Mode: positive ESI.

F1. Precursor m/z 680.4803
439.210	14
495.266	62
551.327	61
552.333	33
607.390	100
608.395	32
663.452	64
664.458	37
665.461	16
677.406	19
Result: Likely Tris(2,4-di-tert-butylphenyl)phosphate, CC(C)(C)c1ccc(OP(=O)(Oc2ccc(C(C)(C)C)cc2C(C)(C)C)Oc2ccc(C(C)(C)C)cc2C(C)(C)C)c(C(C)(C)C)c1 (C42H63O4P, [M+NH4]+). (p = 0.80). Eluted at 9.9 min.
Peaks: 495.266: C30H40O4P+ loss of C12H27N | 551.327: C34H48O4P+ loss of C8H19N | 552.333: C34H49O4P+• | 607.390: C38H56O4P+ loss of C4H11N | 663.452: C42H64O4P+ loss of NH3 | 664.458: C42H65O4P+•
Ranked candidates for C42H63O4P [M+NH4]+: Tris(2,4-di-tert-butylphenyl)phosphate, CC(C)(C)c1ccc(OP(=O)(Oc2ccc(C(C)(C)C)cc2C(C)(C)C)Oc2ccc(C(C)(C)C)cc2C(C)(C)C)c(C(C)(C)C)c1: 80% | not listed: 20%

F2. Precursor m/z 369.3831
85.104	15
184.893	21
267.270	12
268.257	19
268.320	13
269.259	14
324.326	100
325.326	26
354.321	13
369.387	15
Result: Ion formula probably C23H49N2O+. Eluted at 13.3 min.

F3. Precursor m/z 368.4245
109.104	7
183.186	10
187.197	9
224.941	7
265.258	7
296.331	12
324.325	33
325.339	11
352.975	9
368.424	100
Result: Ion formula probably C25H54N+. A better scan would help confirm this. Eluted at 10.4 min.

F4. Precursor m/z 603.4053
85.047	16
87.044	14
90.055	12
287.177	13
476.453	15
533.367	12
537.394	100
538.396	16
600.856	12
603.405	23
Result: By mass alone: 90.055 C3H8NO2+, 87.044 C4H7O2+. Eluted at 13.1 min.

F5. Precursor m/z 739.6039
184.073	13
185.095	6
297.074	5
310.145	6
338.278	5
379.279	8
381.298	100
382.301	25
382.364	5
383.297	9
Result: Ion formula probably C42H84NaO8+. A better scan would help confirm this. (p = 0.56). Eluted at 9.2 min.
Peaks: 184.073: C9H12O4+• | 185.095: C13H13O+ | 383.297: C26H39O2+

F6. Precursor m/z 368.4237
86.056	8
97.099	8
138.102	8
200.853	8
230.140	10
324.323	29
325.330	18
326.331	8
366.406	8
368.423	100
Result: Ion formula probably C25H54N+. A better scan would help confirm this. Eluted at 12.4 min.

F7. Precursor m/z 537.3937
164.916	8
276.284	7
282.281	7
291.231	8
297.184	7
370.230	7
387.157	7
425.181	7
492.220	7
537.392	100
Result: Ion formula probably C35H53O4+. Eluted at 8.4 min.

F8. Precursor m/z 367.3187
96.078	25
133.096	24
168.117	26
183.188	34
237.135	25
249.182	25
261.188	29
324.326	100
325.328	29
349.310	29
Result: Precursor loses H2O to 349.310. Eluted at 9.7 min.

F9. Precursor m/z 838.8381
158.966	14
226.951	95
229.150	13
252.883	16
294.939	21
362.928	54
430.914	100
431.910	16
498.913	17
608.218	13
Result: Probably not a sample metabolite as such: salt cluster ion, C12H12O24Na13+. A better scan would help confirm this. (p = 0.69). Eluted at 13.2 min.

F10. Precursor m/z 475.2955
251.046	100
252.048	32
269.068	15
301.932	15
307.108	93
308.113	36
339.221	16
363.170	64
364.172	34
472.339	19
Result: Ion formula probably C28H44O4P+. Eluted at 8.7 min.

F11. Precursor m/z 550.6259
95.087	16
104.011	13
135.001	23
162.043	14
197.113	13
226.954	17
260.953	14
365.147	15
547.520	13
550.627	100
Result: Ion formula probably C38H80N+. A better scan would help confirm this. Some main peaks are unassigned, so the spectrum may be mixed. Eluted at 12.5 min.

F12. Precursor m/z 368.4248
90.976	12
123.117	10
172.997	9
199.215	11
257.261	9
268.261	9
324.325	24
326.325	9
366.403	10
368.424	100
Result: Ion formula probably C25H54N+. A better scan would help confirm this. Eluted at 10.9 min.

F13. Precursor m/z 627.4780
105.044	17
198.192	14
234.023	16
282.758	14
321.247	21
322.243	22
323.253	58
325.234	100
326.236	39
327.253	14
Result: By mass alone: 105.044 C6H5N2+. Eluted at 7.7 min.

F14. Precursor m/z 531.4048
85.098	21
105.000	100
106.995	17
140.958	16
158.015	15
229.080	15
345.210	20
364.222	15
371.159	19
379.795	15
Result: Ion formula probably C30H59O5S+. A better scan would help confirm this. Some main peaks are unassigned, so the spectrum may be mixed. Eluted at 11.0 min.

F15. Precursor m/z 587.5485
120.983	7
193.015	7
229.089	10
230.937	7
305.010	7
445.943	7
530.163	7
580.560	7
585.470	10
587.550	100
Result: Ion formula probably C36H72N2NaO2+. This ion alone may not settle the call. Eluted at 10.8 min.

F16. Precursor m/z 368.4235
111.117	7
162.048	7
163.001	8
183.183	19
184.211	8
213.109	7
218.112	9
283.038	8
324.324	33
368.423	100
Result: Ion formula probably C25H54N+. A better scan would help confirm this. Eluted at 11.4 min.

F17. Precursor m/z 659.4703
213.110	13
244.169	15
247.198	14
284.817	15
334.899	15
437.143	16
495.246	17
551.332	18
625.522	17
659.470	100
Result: Ion formula probably C34H68NaO10+. This ion alone may not settle the call. Some main peaks are unassigned, so the spectrum may be mixed. Eluted at 9.6 min.

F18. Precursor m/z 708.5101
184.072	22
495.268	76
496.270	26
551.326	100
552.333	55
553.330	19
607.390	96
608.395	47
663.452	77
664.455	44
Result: Ion formula probably C49H67NNaO+. A better scan would help confirm this. (p = 0.69). Eluted at 9.9 min.
Peaks: 495.268: C35H36NaO+ | 551.326: C39H44NaO+ loss of C10H23N | 607.390: C43H52NaO+ loss of C6H15N | 663.452: C47H60NaO+ loss of C2H7N

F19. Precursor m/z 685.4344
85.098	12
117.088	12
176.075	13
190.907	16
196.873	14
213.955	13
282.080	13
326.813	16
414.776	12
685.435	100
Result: Composition C42H63NaO4P+; not identified further. This ion alone may not settle the call. Eluted at 10.4 min.

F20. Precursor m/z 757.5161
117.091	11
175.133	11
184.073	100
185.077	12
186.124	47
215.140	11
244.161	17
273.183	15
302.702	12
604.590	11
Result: By mass alone: 117.091 C6H13O2+. Eluted at 9.8 min.

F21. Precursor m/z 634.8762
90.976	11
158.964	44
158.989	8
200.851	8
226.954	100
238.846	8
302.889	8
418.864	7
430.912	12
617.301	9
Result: Reads as inorganic or metal-containing ion. (p = 0.65). Eluted at 13.2 min.

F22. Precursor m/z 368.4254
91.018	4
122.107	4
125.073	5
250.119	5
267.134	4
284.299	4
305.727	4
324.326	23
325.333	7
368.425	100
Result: Ion formula probably C25H54N+. A better scan would help confirm this. Eluted at 13.0 min.

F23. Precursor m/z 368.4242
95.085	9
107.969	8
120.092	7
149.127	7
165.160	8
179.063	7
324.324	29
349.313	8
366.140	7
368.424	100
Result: Ion formula probably C25H54N+. A better scan would help confirm this. Eluted at 11.9 min.

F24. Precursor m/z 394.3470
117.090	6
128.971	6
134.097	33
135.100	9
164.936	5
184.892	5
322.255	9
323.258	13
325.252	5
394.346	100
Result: Composition C28H44N+; not identified further. A better scan would help confirm this. Eluted at 10.7 min.

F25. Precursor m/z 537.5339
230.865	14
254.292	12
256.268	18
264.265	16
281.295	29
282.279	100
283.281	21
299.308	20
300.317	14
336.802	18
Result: Ion formula probably C34H69N2O2+. Eluted at 10.7 min.

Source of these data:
Organism: Mus musculus
MS platform: maXis
Preparation in this study: Tissue and swab extracts in ethanol-water (9:1) or methanol-water (1:1) with sulfa drug internal standards; reverse phase C18 LC-MS, ESI positive, maXis impact HD QTOF.
Run details: sex: female; extract: ethanol-water (9:1); health: healthy; method: extraction ethanol-water (9:1); C18 positive ESI; genotype: specific pathogen free
Study: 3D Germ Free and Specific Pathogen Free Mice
